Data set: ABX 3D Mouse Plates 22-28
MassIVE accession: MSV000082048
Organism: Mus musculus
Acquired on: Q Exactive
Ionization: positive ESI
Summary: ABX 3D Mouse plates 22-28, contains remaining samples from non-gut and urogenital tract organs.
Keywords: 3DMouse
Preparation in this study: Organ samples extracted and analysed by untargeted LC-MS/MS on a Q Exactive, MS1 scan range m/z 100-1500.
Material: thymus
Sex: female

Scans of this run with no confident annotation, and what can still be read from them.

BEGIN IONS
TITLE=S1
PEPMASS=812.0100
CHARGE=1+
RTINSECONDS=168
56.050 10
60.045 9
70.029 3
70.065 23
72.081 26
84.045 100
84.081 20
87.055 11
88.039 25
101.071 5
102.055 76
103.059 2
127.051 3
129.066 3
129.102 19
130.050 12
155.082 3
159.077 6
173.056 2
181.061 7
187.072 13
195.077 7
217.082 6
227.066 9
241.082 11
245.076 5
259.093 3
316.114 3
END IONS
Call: Fragments with one fitting formula: 159.077 C6H11N2O3+, 130.050 C5H8NO3+, 129.102 C6H13N2O+, 102.055 C4H8NO2+, 101.071 C4H9N2O+, 88.039 C3H6NO2+, 87.055 C3H7N2O+, 84.081 C5H10N+, 84.045 C4H6NO+, 72.081 C4H10N+, 70.065 C4H8N+, 60.045 C2H6NO+, 56.050 C3H6N+.

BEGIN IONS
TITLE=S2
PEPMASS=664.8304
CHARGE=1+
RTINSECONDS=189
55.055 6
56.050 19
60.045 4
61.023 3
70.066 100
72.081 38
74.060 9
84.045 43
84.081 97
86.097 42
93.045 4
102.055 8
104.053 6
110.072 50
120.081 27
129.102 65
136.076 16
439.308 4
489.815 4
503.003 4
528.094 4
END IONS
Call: Fragments with one fitting formula: 136.076 C8H10NO+, 129.102 C6H13N2O+, 120.081 C8H10N+, 102.055 C4H8NO2+, 86.097 C5H12N+, 84.081 C5H10N+, 84.045 C4H6NO+, 74.060 C3H8NO+, 72.081 C4H10N+, 70.066 C4H8N+, 56.050 C3H6N+, 55.055 C4H7+.

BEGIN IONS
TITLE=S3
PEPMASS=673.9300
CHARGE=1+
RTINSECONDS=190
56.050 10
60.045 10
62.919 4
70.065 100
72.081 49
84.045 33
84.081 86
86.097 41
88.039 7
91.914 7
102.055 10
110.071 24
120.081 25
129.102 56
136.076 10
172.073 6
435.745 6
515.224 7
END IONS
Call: Fragments with one fitting formula: 136.076 C8H10NO+, 129.102 C6H13N2O+, 120.081 C8H10N+, 110.071 C5H8N3+, 102.055 C4H8NO2+, 88.039 C3H6NO2+, 86.097 C5H12N+, 84.081 C5H10N+, 84.045 C4H6NO+, 72.081 C4H10N+, 70.065 C4H8N+, 60.045 C2H6NO+, 56.050 C3H6N+.

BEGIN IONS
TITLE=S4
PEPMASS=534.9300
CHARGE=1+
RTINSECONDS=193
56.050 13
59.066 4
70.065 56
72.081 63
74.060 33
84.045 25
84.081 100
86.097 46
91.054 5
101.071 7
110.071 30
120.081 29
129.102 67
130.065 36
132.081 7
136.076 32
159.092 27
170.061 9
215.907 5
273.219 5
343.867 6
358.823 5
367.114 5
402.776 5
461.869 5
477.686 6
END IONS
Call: Fragments with one fitting formula: 159.092 C10H11N2+, 136.076 C8H10NO+, 132.081 C9H10N+, 130.065 C9H8N+, 120.081 C8H10N+, 110.071 C5H8N3+, 101.071 C4H9N2O+, 91.054 C7H7+, 86.097 C5H12N+, 84.081 C5H10N+, 84.045 C4H6NO+, 74.060 C3H8NO+, 72.081 C4H10N+, 70.065 C4H8N+, 56.050 C3H6N+.

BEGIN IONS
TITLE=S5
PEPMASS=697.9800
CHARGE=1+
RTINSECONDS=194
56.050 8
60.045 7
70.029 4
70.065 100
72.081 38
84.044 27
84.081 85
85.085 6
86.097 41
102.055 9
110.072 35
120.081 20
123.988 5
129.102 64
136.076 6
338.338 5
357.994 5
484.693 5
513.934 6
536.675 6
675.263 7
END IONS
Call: Fragments with one fitting formula: 129.102 C6H13N2O+, 120.081 C8H10N+, 102.055 C4H8NO2+, 86.097 C5H12N+, 84.081 C5H10N+, 84.044 C4H6NO+, 72.081 C4H10N+, 70.065 C4H8N+, 60.045 C2H6NO+, 56.050 C3H6N+.

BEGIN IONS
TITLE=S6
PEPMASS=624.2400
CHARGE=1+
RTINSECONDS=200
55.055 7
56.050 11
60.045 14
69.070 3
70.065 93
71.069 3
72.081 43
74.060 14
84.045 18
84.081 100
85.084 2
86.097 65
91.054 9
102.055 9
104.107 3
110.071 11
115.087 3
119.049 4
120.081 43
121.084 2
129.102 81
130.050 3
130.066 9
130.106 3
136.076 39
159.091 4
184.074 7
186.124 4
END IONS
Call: Fragments with one fitting formula: 136.076 C8H10NO+, 130.066 C9H8N+, 129.102 C6H13N2O+, 120.081 C8H10N+, 110.071 C5H8N3+, 102.055 C4H8NO2+, 91.054 C7H7+, 86.097 C5H12N+, 84.081 C5H10N+, 84.045 C4H6NO+, 74.060 C3H8NO+, 72.081 C4H10N+, 70.065 C4H8N+, 60.045 C2H6NO+, 56.050 C3H6N+, 55.055 C4H7+.

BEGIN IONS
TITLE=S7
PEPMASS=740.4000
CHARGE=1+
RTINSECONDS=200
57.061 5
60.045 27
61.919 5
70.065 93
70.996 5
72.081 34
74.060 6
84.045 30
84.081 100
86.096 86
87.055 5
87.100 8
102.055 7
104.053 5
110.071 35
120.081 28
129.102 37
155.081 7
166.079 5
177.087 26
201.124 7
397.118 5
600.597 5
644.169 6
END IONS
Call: Fragments with one fitting formula: 129.102 C6H13N2O+, 120.081 C8H10N+, 110.071 C5H8N3+, 102.055 C4H8NO2+, 87.055 C3H7N2O+, 86.096 C5H12N+, 84.081 C5H10N+, 84.045 C4H6NO+, 74.060 C3H8NO+, 72.081 C4H10N+, 70.065 C4H8N+, 60.045 C2H6NO+.

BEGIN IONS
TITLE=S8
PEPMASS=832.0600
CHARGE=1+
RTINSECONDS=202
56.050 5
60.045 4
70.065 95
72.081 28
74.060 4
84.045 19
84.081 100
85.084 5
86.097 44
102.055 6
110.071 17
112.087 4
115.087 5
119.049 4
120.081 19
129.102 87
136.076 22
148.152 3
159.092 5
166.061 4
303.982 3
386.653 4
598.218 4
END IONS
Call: Fragments with one fitting formula: 159.092 C10H11N2+, 136.076 C8H10NO+, 129.102 C6H13N2O+, 120.081 C8H10N+, 110.071 C5H8N3+, 102.055 C4H8NO2+, 86.097 C5H12N+, 84.081 C5H10N+, 84.045 C4H6NO+, 72.081 C4H10N+, 70.065 C4H8N+.

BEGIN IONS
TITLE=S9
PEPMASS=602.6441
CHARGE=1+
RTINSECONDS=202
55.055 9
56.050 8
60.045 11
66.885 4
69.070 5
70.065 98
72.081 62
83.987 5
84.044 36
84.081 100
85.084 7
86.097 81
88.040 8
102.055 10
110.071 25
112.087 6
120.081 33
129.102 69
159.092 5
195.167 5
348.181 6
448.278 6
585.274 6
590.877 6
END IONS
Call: Fragments with one fitting formula: 159.092 C10H11N2+, 120.081 C8H10N+, 112.087 C5H10N3+, 110.071 C5H8N3+, 102.055 C4H8NO2+, 88.040 C3H6NO2+, 86.097 C5H12N+, 84.081 C5H10N+, 84.044 C4H6NO+, 72.081 C4H10N+, 70.065 C4H8N+, 69.070 C5H9+, 60.045 C2H6NO+, 56.050 C3H6N+, 55.055 C4H7+.

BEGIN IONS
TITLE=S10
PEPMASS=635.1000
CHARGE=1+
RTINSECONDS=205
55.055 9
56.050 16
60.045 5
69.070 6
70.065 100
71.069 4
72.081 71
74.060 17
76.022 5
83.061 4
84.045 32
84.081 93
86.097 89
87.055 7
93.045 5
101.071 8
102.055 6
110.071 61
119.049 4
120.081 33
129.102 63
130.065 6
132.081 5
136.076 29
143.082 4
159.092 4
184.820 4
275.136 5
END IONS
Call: Fragments with one fitting formula: 136.076 C8H10NO+, 130.065 C9H8N+, 129.102 C6H13N2O+, 120.081 C8H10N+, 110.071 C5H8N3+, 102.055 C4H8NO2+, 101.071 C4H9N2O+, 87.055 C3H7N2O+, 86.097 C5H12N+, 84.081 C5H10N+, 84.045 C4H6NO+, 74.060 C3H8NO+, 72.081 C4H10N+, 70.065 C4H8N+, 69.070 C5H9+, 56.050 C3H6N+, 55.055 C4H7+.

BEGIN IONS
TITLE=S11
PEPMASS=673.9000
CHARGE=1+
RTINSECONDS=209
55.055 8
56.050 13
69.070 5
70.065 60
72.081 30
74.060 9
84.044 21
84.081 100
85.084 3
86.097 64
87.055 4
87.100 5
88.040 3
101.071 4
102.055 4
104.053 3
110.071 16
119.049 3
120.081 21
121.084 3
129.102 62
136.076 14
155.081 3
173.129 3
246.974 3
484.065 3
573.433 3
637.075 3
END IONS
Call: Fragments with one fitting formula: 136.076 C8H10NO+, 129.102 C6H13N2O+, 120.081 C8H10N+, 110.071 C5H8N3+, 86.097 C5H12N+, 84.081 C5H10N+, 84.044 C4H6NO+, 74.060 C3H8NO+, 72.081 C4H10N+, 70.065 C4H8N+, 56.050 C3H6N+, 55.055 C4H7+.

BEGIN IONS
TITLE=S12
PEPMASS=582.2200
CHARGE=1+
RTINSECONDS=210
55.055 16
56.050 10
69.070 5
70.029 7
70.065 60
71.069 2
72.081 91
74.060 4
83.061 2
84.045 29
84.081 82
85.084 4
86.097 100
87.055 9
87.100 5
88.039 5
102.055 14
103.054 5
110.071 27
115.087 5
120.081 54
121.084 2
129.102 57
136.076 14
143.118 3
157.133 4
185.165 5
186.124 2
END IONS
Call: Fragments with one fitting formula: 136.076 C8H10NO+, 129.102 C6H13N2O+, 120.081 C8H10N+, 110.071 C5H8N3+, 102.055 C4H8NO2+, 87.055 C3H7N2O+, 86.097 C5H12N+, 84.081 C5H10N+, 84.045 C4H6NO+, 72.081 C4H10N+, 70.065 C4H8N+, 70.029 C3H4NO+, 69.070 C5H9+, 56.050 C3H6N+, 55.055 C4H7+.

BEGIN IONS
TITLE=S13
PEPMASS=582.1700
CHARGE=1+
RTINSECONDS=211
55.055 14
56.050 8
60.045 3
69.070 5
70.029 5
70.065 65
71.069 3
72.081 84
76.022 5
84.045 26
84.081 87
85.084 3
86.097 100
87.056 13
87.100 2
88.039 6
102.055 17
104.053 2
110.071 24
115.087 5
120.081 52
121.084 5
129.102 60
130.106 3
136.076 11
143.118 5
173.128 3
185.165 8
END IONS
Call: Fragments with one fitting formula: 143.118 C7H15N2O+, 136.076 C8H10NO+, 129.102 C6H13N2O+, 120.081 C8H10N+, 115.087 C5H11N2O+, 110.071 C5H8N3+, 102.055 C4H8NO2+, 88.039 C3H6NO2+, 87.056 C3H7N2O+, 86.097 C5H12N+, 84.081 C5H10N+, 84.045 C4H6NO+, 72.081 C4H10N+, 70.065 C4H8N+, 70.029 C3H4NO+, 56.050 C3H6N+, 55.055 C4H7+.

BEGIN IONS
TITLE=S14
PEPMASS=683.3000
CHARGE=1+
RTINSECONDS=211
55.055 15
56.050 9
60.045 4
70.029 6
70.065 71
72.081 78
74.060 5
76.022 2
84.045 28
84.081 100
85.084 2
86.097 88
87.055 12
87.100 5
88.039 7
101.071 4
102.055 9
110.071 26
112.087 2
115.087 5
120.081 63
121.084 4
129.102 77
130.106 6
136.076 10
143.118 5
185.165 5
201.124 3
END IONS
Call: Fragments with one fitting formula: 143.118 C7H15N2O+, 136.076 C8H10NO+, 129.102 C6H13N2O+, 120.081 C8H10N+, 110.071 C5H8N3+, 102.055 C4H8NO2+, 88.039 C3H6NO2+, 87.055 C3H7N2O+, 86.097 C5H12N+, 84.081 C5H10N+, 84.045 C4H6NO+, 72.081 C4H10N+, 70.065 C4H8N+, 70.029 C3H4NO+, 56.050 C3H6N+, 55.055 C4H7+.

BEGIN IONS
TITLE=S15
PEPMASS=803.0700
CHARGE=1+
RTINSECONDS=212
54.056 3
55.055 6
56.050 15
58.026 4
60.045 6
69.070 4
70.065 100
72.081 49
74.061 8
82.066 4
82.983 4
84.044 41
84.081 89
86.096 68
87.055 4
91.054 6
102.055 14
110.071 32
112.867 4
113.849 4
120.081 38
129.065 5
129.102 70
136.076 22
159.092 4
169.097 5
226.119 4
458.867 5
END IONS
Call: Fragments with one fitting formula: 136.076 C8H10NO+, 120.081 C8H10N+, 110.071 C5H8N3+, 102.055 C4H8NO2+, 91.054 C7H7+, 86.096 C5H12N+, 84.081 C5H10N+, 84.044 C4H6NO+, 74.061 C3H8NO+, 72.081 C4H10N+, 70.065 C4H8N+, 60.045 C2H6NO+, 56.050 C3H6N+, 55.055 C4H7+.

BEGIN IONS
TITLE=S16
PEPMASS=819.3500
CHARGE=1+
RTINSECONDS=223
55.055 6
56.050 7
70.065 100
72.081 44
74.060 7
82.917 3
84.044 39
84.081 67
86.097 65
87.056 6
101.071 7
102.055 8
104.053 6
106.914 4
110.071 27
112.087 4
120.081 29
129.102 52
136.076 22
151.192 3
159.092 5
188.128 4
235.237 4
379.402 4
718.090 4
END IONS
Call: Fragments with one fitting formula: 136.076 C8H10NO+, 120.081 C8H10N+, 110.071 C5H8N3+, 102.055 C4H8NO2+, 101.071 C4H9N2O+, 87.056 C3H7N2O+, 86.097 C5H12N+, 84.081 C5H10N+, 84.044 C4H6NO+, 74.060 C3H8NO+, 72.081 C4H10N+, 70.065 C4H8N+, 56.050 C3H6N+, 55.055 C4H7+.

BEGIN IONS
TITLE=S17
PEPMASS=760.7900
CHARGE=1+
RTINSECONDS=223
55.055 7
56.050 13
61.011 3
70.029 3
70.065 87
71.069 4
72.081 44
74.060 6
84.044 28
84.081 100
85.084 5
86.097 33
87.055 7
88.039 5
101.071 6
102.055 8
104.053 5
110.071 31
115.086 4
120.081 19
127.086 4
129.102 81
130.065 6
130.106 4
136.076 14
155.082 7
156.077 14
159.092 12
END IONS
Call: Fragments with one fitting formula: 159.092 C10H11N2+, 156.077 C6H10N3O2+, 155.082 C7H11N2O2+, 136.076 C8H10NO+, 130.065 C9H8N+, 129.102 C6H13N2O+, 120.081 C8H10N+, 110.071 C5H8N3+, 102.055 C4H8NO2+, 101.071 C4H9N2O+, 87.055 C3H7N2O+, 86.097 C5H12N+, 84.081 C5H10N+, 84.044 C4H6NO+, 74.060 C3H8NO+, 72.081 C4H10N+, 70.065 C4H8N+, 56.050 C3H6N+, 55.055 C4H7+.

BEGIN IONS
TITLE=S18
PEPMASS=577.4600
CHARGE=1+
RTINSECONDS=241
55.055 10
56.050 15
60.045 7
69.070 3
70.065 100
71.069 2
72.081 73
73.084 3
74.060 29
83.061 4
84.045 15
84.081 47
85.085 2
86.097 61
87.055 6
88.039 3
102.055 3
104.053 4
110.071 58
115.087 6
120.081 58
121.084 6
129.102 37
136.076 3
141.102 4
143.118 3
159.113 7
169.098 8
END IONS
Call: Fragments with one fitting formula: 169.098 C8H13N2O2+, 159.113 C7H15N2O2+, 129.102 C6H13N2O+, 120.081 C8H10N+, 115.087 C5H11N2O+, 110.071 C5H8N3+, 87.055 C3H7N2O+, 86.097 C5H12N+, 84.081 C5H10N+, 84.045 C4H6NO+, 74.060 C3H8NO+, 72.081 C4H10N+, 70.065 C4H8N+, 60.045 C2H6NO+, 56.050 C3H6N+, 55.055 C4H7+.

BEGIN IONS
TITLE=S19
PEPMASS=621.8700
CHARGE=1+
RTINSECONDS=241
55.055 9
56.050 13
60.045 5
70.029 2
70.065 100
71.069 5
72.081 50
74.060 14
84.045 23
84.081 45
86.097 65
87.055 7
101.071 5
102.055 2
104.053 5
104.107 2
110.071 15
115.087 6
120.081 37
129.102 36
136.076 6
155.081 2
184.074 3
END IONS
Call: Fragments with one fitting formula: 129.102 C6H13N2O+, 120.081 C8H10N+, 115.087 C5H11N2O+, 110.071 C5H8N3+, 87.055 C3H7N2O+, 86.097 C5H12N+, 84.081 C5H10N+, 84.045 C4H6NO+, 74.060 C3H8NO+, 72.081 C4H10N+, 70.065 C4H8N+, 60.045 C2H6NO+, 56.050 C3H6N+, 55.055 C4H7+.
